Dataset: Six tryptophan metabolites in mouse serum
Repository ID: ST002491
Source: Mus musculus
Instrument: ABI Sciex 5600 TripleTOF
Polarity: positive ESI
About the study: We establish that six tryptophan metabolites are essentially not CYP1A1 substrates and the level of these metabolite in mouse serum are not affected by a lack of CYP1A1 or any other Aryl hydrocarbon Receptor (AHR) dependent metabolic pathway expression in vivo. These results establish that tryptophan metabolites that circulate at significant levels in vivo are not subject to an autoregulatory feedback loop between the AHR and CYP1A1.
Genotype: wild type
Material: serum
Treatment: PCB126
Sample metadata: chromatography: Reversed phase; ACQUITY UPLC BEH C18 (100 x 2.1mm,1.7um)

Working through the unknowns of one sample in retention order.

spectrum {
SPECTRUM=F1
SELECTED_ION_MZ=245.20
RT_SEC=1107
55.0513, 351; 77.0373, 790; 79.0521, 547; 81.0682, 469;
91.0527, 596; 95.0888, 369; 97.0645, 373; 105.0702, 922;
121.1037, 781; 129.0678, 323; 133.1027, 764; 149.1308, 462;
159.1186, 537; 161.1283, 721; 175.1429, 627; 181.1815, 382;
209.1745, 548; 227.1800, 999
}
Reads as inorganic or metal-containing ion. This scan alone may not settle the call. Estimated probability 0.78.

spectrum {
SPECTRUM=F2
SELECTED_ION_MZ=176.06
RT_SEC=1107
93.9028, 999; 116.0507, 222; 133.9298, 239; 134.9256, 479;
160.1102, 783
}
Reads as inorganic or metal-containing ion. This scan alone may not settle the call. Estimated probability 0.78.

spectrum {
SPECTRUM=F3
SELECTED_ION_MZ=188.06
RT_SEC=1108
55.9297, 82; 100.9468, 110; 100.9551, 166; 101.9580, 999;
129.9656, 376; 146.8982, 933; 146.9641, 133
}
Reads as inorganic or metal-containing ion. Estimated probability 0.80.

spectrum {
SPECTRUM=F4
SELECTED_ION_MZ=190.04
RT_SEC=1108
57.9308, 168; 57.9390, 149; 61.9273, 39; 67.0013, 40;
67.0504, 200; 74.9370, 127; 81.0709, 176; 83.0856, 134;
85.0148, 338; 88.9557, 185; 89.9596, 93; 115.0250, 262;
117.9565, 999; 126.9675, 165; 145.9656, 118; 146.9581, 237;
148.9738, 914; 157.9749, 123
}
Reads as inorganic or metal-containing ion. This scan alone may not settle the call. Estimated probability 0.78.

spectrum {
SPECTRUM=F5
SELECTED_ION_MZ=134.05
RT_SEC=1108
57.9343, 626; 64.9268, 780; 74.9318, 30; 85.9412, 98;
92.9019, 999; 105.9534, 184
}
Reads as inorganic or metal-containing ion. Estimated probability 0.80.

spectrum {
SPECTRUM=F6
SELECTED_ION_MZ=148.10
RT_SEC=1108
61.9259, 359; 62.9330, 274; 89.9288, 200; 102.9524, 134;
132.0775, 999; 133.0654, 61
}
Reads as inorganic or metal-containing ion. This scan alone may not settle the call. Estimated probability 0.78.

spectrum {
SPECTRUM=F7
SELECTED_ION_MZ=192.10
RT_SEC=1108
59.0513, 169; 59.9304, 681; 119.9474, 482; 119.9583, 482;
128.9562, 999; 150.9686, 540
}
Reads as inorganic or metal-containing ion. This scan alone may not settle the call. Estimated probability 0.78.

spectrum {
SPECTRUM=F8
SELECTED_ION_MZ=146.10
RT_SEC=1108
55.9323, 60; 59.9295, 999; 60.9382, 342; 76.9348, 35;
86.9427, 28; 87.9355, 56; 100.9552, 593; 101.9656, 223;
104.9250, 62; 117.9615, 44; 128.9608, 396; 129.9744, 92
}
Reads as inorganic or metal-containing ion. Estimated probability 0.80.
